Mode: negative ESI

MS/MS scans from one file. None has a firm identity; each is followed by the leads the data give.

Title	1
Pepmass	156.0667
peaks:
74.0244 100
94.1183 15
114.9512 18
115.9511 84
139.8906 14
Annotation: Likely formula C7H11NO3 ([M-H]-, ion C7H10NO3-). Much of the strong signal is not assigned to this ion.

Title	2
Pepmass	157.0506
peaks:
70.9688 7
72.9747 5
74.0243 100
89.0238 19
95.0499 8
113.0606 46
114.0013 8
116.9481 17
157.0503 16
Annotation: Likely formula C7H10O4 ([M-H]-, ion C7H9O4-). Much of the strong signal is not assigned to this ion.

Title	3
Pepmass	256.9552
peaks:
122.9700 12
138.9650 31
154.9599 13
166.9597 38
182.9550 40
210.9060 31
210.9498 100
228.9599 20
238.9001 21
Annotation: Likely inorganic or metal-containing ion. Confidence 0.80.

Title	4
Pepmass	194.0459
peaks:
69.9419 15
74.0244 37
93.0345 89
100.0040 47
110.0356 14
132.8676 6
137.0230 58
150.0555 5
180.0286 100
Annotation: The ion is C9H8NO4-.

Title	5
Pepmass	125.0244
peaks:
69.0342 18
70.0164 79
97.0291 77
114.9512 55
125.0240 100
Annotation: Likely formula C6H6O3 ([M-H]-, ion C6H5O3-).

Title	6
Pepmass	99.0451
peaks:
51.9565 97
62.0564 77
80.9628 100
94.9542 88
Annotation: The ion is C5H7O2-.

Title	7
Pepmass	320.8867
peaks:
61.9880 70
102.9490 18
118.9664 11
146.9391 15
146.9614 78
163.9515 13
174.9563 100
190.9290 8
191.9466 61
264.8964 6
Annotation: Likely inorganic or metal-containing ion. Confidence 0.80.

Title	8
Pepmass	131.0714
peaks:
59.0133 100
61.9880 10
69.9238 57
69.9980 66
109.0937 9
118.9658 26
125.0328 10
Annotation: The ion is C6H11O3-. Much of the strong signal is not assigned to this ion.

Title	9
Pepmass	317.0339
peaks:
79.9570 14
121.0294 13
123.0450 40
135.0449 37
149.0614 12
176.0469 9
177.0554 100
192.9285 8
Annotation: Candidate ion formulas, none certain: C12H13O8S- (score 0.63, explains 76%). The first would be C12H14O8S as [M-H]-. If C12H13O8S-: fragments: 177.0554 C10H9O3-, 149.0614 C9H9O2-, 135.0449 C8H7O2-, 123.0450 C7H7O2-, 121.0294 C7H5O2-. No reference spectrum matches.

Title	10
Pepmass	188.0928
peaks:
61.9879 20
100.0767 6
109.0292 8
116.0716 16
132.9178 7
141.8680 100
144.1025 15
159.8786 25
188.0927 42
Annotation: The ion is C8H14NO4-. Much of the strong signal is not assigned to this ion.

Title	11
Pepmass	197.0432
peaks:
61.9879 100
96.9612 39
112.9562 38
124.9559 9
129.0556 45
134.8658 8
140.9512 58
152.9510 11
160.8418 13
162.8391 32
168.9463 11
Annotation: Likely inorganic or metal-containing ion. Confidence 0.80.

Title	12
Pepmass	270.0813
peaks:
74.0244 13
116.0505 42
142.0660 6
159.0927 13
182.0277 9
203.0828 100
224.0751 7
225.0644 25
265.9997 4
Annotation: Formula: undetermined. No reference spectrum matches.

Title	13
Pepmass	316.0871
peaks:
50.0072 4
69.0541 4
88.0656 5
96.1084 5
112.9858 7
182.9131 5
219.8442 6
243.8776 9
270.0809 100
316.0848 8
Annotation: Mass differences fit CH2O2 to 270.0809. Formula: undetermined. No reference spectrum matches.

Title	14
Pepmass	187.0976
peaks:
59.0134 100 C2H3O2- (loss of C7H12O2)
61.9877 11
69.9292 8
71.0498 8 C4H7O- (loss of C5H8O3)
84.9385 5
141.8680 43
143.8994 5
159.8786 9
187.0975 18 C9H15O4- (precursor)
Annotation: Best ion formula, uncertain: C9H15O4-. This spectrum alone may not be enough to confirm it. Confidence 0.77.

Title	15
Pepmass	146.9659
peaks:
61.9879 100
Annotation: Likely inorganic or metal-containing ion. Confidence 0.65.

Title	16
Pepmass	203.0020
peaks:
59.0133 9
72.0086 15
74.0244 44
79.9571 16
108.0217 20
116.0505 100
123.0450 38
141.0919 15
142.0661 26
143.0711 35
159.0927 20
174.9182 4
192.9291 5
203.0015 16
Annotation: Best ion formula, uncertain: C7H7O5S-. Much of the strong signal is not assigned to this ion.

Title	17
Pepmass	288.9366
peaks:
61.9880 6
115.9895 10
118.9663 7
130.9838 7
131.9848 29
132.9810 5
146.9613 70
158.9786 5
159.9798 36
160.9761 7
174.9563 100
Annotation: Likely inorganic or metal-containing ion. Confidence 0.80.

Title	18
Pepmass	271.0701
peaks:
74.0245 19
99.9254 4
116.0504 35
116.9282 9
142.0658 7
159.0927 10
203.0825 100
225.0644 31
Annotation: Mass differences fit CH2O2 to 225.0644. Formula: undetermined. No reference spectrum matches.

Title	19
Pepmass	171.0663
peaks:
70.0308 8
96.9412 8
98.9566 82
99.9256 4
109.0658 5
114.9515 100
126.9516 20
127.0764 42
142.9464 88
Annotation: Likely formula C8H12O4 ([M-H]-, ion C8H11O4-). Much of the strong signal is not assigned to this ion.

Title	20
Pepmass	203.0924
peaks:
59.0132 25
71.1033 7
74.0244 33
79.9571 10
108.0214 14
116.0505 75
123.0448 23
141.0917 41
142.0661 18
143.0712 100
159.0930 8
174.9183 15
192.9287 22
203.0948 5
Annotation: Mass differences fit C2H4O2 to 143.0712. Formula: undetermined. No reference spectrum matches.

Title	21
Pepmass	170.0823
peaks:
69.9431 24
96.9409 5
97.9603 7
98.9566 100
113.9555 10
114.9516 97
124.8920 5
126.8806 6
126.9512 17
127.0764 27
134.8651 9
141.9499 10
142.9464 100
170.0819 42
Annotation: Mass differences fit HNCO to 127.0764. Formula: undetermined. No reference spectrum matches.

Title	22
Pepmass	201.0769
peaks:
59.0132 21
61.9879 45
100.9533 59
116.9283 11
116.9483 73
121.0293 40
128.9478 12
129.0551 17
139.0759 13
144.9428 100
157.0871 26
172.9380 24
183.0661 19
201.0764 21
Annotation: Best ion formula, uncertain: C9H13O5-. Much of the strong signal is not assigned to this ion.

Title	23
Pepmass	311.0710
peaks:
182.0281 100 C8H8NO2S- (loss of C5H7NO3)
Annotation: Tentatively Acetaminophen mercapturate, CC(=O)Nc1ccc(O)c(SCC(NC(C)=O)C(=O)O)c1 (C13H16N2O5S, [M-H]-). Confidence 0.55.
Structure candidates for C13H16N2O5S [M-H]-, most likely first: 0.55 Acetaminophen mercapturate, CC(=O)Nc1ccc(O)c(SCC(NC(C)=O)C(=O)O)c1 | 0.45 not listed

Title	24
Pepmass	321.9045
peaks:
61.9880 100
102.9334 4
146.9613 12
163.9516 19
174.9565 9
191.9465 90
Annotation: Likely inorganic or metal-containing ion. Confidence 0.80.

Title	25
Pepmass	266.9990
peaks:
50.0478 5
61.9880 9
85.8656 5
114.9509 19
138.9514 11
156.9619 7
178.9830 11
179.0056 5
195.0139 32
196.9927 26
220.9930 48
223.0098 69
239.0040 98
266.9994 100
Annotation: Mass differences fit CO to 239.0040, CO2 to 223.0098, CH2O2 to 220.9930. Formula: undetermined. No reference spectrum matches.

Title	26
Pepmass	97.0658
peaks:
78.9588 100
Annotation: Best ion formula, uncertain: C6H9O-.

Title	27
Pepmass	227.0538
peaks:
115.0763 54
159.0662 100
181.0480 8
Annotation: Formula: undetermined. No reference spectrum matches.

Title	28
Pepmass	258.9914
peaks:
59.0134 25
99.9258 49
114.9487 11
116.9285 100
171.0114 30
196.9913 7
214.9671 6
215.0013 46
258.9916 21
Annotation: Mass differences fit CO2 to 215.0013. Formula: undetermined. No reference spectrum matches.

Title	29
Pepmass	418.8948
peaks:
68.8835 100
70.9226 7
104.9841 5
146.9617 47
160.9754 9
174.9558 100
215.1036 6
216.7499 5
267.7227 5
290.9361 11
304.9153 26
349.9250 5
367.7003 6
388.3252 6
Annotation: Likely inorganic or metal-containing ion. Confidence 0.65.
